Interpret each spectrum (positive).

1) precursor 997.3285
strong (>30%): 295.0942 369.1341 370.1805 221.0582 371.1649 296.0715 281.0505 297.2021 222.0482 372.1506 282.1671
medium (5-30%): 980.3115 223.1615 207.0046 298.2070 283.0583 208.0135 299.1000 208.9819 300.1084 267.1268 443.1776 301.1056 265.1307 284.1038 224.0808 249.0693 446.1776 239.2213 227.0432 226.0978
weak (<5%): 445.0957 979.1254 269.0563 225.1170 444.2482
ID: Likely siloxane background ion. This scan alone may not settle the call. Retention time: 68.2 min.

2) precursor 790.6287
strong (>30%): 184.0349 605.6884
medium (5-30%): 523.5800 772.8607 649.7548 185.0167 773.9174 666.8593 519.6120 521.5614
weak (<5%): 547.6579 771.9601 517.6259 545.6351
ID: Best ion formula, uncertain: C44H89NO8P+. Retention time: 68.5 min.

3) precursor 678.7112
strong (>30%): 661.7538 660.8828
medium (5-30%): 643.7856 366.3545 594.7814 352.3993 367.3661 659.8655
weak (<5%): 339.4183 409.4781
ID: Likely inorganic or metal-containing ion. This scan alone may not settle the call. Retention time: 68.6 min.

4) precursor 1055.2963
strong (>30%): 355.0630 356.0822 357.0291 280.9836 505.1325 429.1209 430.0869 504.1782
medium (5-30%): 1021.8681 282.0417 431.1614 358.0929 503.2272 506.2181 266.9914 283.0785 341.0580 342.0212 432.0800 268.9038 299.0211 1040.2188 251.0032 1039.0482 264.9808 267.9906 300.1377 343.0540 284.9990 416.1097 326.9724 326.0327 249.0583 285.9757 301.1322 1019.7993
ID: Likely siloxane background ion. This scan alone may not settle the call. Retention time: 68.3 min.

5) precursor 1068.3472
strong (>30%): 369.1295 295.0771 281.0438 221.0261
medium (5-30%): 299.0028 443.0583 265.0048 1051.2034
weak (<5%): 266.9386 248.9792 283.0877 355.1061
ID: Likely siloxane background ion. This scan alone may not settle the call. Retention time: 68.9 min.

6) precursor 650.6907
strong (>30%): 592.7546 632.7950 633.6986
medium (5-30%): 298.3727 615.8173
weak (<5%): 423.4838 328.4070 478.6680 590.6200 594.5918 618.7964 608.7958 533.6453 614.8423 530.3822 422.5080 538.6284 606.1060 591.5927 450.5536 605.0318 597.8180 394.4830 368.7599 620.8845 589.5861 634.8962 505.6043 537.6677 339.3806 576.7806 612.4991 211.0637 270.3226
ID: Likely inorganic or metal-containing ion. Retention time: 68.5 min.

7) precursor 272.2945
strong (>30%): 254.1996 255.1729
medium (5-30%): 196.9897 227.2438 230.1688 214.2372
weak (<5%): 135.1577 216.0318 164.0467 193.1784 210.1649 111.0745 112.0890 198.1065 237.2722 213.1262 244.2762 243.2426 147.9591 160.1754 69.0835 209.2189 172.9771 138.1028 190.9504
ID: Best ion formula, uncertain: C17H38NO+. This scan alone may not settle the call. Some main peaks are unassigned, so the spectrum may be mixed. Retention time: 68.8 min.

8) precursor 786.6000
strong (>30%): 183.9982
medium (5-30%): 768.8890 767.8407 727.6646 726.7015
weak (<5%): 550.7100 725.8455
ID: Best ion formula, uncertain: C44H85NO8P+. Some main peaks are unassigned, so the spectrum may be mixed. Retention time: 68.5 min.

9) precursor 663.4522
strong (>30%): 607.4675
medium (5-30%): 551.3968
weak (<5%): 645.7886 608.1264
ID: Ion formula C42H64O4P+; adduct and structure open. This scan alone may not settle the call. Retention time: 68.1 min.

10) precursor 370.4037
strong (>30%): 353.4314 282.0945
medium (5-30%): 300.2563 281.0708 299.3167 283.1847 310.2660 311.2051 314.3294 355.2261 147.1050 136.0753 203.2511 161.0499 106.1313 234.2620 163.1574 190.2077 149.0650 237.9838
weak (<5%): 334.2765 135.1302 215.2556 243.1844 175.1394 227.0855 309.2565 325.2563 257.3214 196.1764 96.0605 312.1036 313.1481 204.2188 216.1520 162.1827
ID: Best ion formula, uncertain: C24H52NO+. This scan alone may not settle the call. Some main peaks are unassigned, so the spectrum may be mixed. Retention time: 68.1 min.

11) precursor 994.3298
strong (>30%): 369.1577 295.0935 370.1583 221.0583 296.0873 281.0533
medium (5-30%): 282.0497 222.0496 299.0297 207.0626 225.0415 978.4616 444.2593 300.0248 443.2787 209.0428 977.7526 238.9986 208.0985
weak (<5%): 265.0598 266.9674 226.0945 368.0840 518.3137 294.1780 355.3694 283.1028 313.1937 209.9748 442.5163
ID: Likely siloxane background ion. This scan alone may not settle the call. Retention time: 68.2 min.

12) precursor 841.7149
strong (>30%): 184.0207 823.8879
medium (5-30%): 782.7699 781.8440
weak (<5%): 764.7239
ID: Ion formula C49H98N2O6P+; adduct and structure open. This scan alone may not settle the call. Some main peaks are unassigned, so the spectrum may be mixed. Retention time: 68.8 min.

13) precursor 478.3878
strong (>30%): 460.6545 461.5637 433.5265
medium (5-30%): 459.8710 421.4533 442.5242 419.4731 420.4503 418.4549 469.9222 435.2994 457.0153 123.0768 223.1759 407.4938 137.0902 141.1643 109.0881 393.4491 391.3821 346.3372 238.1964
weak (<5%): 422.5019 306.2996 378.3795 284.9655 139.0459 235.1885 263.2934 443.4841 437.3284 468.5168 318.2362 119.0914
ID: Best ion formula, uncertain: C29H52NO4+. This scan alone may not settle the call. Retention time: 68.7 min.

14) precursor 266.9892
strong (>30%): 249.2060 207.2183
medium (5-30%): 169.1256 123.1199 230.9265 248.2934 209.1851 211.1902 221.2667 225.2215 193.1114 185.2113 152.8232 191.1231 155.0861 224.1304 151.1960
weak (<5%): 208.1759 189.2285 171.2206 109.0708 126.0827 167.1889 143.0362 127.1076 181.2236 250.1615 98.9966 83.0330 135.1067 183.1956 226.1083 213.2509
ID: Likely inorganic or metal-containing ion. This scan alone may not settle the call. Retention time: 68.5 min.

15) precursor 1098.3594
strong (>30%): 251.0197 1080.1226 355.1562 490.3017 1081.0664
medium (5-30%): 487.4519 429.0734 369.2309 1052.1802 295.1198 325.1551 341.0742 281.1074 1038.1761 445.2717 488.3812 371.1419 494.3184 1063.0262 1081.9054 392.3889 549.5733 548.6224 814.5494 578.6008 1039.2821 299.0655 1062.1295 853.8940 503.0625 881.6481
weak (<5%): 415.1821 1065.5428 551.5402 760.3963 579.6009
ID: Likely siloxane background ion. This scan alone may not settle the call. Retention time: 68.0 min.

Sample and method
Species: Homo sapiens
MS platform: LTQ Orbitrap Velos
Sample: material: primary lung fibroblasts; time: 12 h; method: lipidomics LC-MS/MS, positive mode, HSS T3, LTQ Orbitrap Velos; treatment: mock infection (no virus)
Title: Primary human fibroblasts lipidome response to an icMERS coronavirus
